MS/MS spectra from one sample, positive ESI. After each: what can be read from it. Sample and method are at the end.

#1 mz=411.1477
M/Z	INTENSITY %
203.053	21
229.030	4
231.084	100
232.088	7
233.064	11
Neutral losses: C6H12O6 to 231.084. Tentative formulas, best first: C21H23N4O3S+, score 0.12. Retention time: 0.5 min.

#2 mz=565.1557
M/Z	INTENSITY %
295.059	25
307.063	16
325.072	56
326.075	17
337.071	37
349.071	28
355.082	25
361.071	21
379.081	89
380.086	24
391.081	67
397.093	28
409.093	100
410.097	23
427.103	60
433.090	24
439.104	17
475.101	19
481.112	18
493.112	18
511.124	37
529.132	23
The ion is C26H29O14+. Estimated probability 1.00. Retention time: 3.5 min.
Fragment ions: 529.132: C26H25O12+ (2 H2O lost); 511.124: C26H23O11+ (3 H2O lost); 493.112: C26H21O10+ (H8O4 lost); 481.112: C25H21O10+ (CH8O4 lost); 475.101: C26H19O9+ (H10O5 lost); 439.104: C23H19O9+ (C3H10O5 lost); 433.090: C24H17O8+ (C2H12O6 lost); 427.103: C22H19O9+ (C4H10O5 lost); 397.093: C21H17O8+ (C5H12O6 lost); 355.082: C19H15O7+; 337.071: C19H13O6+; 325.072: C18H13O6+; 295.059: C17H11O5+

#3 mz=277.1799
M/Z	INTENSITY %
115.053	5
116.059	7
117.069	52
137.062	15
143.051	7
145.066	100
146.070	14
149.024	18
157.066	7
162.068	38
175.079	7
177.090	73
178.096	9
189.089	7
Best ion formula, uncertain: C17H25O3+. The call may need more than this one scan. Retention time: 5.7 min.

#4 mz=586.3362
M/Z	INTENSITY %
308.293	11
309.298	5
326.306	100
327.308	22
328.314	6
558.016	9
A weak lead: PI-Cer 20:0;O2, C26H52NO11P, [M+H]+. Estimated probability 0.92. Retention time: 6.4 min.
Fragment ions: 326.306: C20H40NO2+; 308.293: C20H38NO+

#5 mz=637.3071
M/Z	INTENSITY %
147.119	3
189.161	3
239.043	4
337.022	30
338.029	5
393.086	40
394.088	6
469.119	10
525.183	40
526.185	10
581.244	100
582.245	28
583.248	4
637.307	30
Best ion formula, uncertain: C33H51O8P2+. Estimated probability 0.58. Retention time: 8.8 min.
Fragment ions: 637.307: C33H51O8P2+ (precursor); 581.244: C29H43O8P2+ (C4H8 lost); 525.183: C25H35O8P2+ (C8H16 lost); 469.119: C21H27O8P2+ (C12H24 lost); 393.086: C15H23O8P2+; 239.043: C4H17O7P2+
Chance of each structure for C33H50O8P2 [M+H]+: CC(C)(C)c1ccc(OP2(=O)OCC3(CO2)COP(=O)(Oc2ccc(C(C)(C)C)cc2C(C)(C)C)OC3)c(C(C)(C)C)c1 0.47; something else 0.53

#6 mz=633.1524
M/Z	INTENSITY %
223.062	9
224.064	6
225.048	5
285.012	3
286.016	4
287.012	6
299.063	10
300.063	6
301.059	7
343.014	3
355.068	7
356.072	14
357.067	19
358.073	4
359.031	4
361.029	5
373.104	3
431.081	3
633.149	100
Reads as siloxane background ion. Estimated probability 0.95. Retention time: 9.5 min.

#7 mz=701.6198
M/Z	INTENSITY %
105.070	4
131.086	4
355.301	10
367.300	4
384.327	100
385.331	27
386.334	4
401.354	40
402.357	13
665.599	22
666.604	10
Best ion formula, uncertain: C44H81N2O4+. Likely class: Fatty Acyls. Estimated probability 0.67. Retention time: 9.6 min.
Fragment ions: 665.599: C44H77N2O2+ (2 H2O lost); 401.354: C26H45N2O+; 384.327: C26H42NO+; 367.300: C26H39O+; 355.301: C25H39O+; 131.086: C10H11+; 105.070: C8H9+
Chance of each structure for C44H80N2O4 [M+H]+: CCCCCCC(O)CCCCCCCCCCC(=O)NCc1cccc(CNC(=O)CCCCCCCCCCC(O)CCCCCC)c1 0.28; CCCCCCC(O)CCCCCCCCCCC(=O)NCc1ccc(CNC(=O)CCCCCCCCCCC(O)CCCCCC)cc1 0.17; CCCCCCCC(O)CCCCCCCCCC(=O)NCc1cccc(CNC(=O)CCCCCCCCCC(O)CCCCCCC)c1 0.03; something else 0.52

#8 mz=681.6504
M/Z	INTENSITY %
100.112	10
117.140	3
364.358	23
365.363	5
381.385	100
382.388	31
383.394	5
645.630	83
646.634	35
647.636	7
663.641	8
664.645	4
Tentatively CCCCCCC(O)CCCCCCCCCCC(=O)NCCCCCCNC(=O)CCCCCCCCCCC(O)CCCCCC or a related isomer (C42H84N2O4, [M+H]+). Estimated probability 0.51. Retention time: 9.6 min.
Fragment ions: 663.641: C42H83N2O3+ (H2O lost); 645.630: C42H81N2O2+ (2 H2O lost); 381.385: C24H49N2O+; 364.358: C24H46NO+; 100.112: C6H14N+
Chance of each structure for C42H84N2O4 [M+H]+: CCCCCCC(O)CCCCCCCCCCC(=O)NCCCCCCNC(=O)CCCCCCCCCCC(O)CCCCCC 0.51; CCCCCCCCC(O)CCCCCCCCC(=O)NCCCCCCNC(=O)CCCCCCCCC(O)CCCCCCCC 0.04; something else 0.45

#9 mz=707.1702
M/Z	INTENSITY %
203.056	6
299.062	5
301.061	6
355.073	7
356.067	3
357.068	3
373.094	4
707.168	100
Reads as siloxane background ion. This scan alone may not settle the call. Estimated probability 0.93. Retention time: 10.0 min.

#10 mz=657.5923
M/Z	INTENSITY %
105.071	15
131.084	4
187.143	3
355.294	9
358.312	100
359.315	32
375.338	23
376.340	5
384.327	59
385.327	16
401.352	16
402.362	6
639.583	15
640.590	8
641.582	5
Best ion formula, uncertain: C42H77N2O3+. Estimated probability 0.61. Retention time: 10.5 min.
Fragment ions: 639.583: C42H75N2O2+ (H2O lost); 401.352: C26H45N2O+; 384.327: C26H42NO+; 375.338: C24H43N2O+; 358.312: C24H40NO+; 355.294: C20H39N2O3+

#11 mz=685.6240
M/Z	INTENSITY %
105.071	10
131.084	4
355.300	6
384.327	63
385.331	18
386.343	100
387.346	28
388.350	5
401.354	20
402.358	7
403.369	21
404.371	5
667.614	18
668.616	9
Best ion formula, uncertain: C44H81N2O3+. Estimated probability 0.59. Retention time: 11.1 min.
Fragment ions: 667.614: C44H79N2O2+ (H2O lost); 403.369: C26H47N2O+; 401.354: C26H45N2O+; 386.343: C26H44NO+; 384.327: C26H42NO+; 355.300: C25H39O+; 105.071: C8H9+
Chance of each structure for C44H80N2O3 [M+H]+: CCCCCCCCCCCCCCCCCC(=O)NCc1cccc(CNC(=O)CCCCCCCCCCC(O)CCCCCC)c1 0.26; something else 0.74

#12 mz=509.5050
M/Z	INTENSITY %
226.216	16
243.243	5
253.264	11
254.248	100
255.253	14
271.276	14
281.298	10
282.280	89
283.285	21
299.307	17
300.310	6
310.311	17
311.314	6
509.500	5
Tentatively N-[2-(tetradecanoylamino)ethyl]hexadecanamide, CCCCCCCCCCCCCCCC(=O)NCCNC(=O)CCCCCCCCCCCCC or a related isomer (C32H64N2O2, [M+H]+). Likely class: Fatty Acyls. Estimated probability 0.50. Retention time: 11.2 min.
Fragment ions: 509.500: C32H65N2O2+ (precursor); 310.311: C20H40NO+ (C12H25NO lost); 299.307: C18H39N2O+; 282.280: C18H36NO+; 271.276: C16H35N2O+; 254.248: C16H32NO+; 253.264: C16H33N2+; 243.243: C14H31N2O+; 226.216: C14H28NO+
Chance of each structure for C32H64N2O2 [M+H]+: N-[2-(tetradecanoylamino)ethyl]hexadecanamide, CCCCCCCCCCCCCCCC(=O)NCCNC(=O)CCCCCCCCCCCCC 0.50; something else 0.50

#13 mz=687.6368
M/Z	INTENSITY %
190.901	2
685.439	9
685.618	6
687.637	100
The ion is C42H84N2NaO3+. Another ion of the same compound would help confirm this. Retention time: 11.3 min.

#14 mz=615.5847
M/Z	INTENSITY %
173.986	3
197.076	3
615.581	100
Best ion formula, uncertain: C38H76N2NaO2+. Another ion of the same compound would help confirm this. Retention time: 11.9 min.

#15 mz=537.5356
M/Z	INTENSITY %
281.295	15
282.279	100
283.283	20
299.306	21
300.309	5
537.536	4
Tentatively N-[2-(hexadecanoylamino)ethyl]hexadecanamide, CCCCCCCCCCCCCCCC(=O)NCCNC(=O)CCCCCCCCCCCCCCC or a related isomer (C34H68N2O2, [M+H]+). Likely class: Fatty Acyls. Estimated probability 0.68. Retention time: 12.0 min.
Fragment ions: 537.536: C34H69N2O2+ (precursor); 299.306: C18H39N2O+; 282.279: C18H36NO+; 281.295: C18H37N2+
Chance of each structure for C34H68N2O2 [M+H]+: N-[2-(hexadecanoylamino)ethyl]hexadecanamide, CCCCCCCCCCCCCCCC(=O)NCCNC(=O)CCCCCCCCCCCCCCC 0.68; something else 0.32

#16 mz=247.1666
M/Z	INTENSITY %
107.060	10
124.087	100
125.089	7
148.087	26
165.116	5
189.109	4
Best ion formula, uncertain: C12H19N6+. Estimated probability 0.74. Retention time: 13.2 min.
Fragment ions: 148.087: C8H10N3+ (C4H9N3 lost); 124.087: C6H10N3+ (C6H9N3 lost); 107.060: C6H7N2+ (C6H12N4 lost)

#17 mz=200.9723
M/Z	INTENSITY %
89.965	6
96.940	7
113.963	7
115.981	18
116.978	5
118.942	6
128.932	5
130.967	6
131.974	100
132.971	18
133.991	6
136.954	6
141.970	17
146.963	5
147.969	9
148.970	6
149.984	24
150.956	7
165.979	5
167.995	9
Reads as inorganic or metal-containing ion. Estimated probability 0.80. Retention time: 13.4 min.

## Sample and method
Source given for the study: food metagenome
MS platform: maXis
Preparation in this study: Standard global foodomics ethanol extraction; C18 reversed-phase UHPLC; Bruker maXis Impact QTOF, positive polarity LC-MS/MS.
Beverage category: kombucha
Extract: ethanol extraction
Method: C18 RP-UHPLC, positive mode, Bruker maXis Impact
Project: GFOP beverage
Keywords: food, beverage
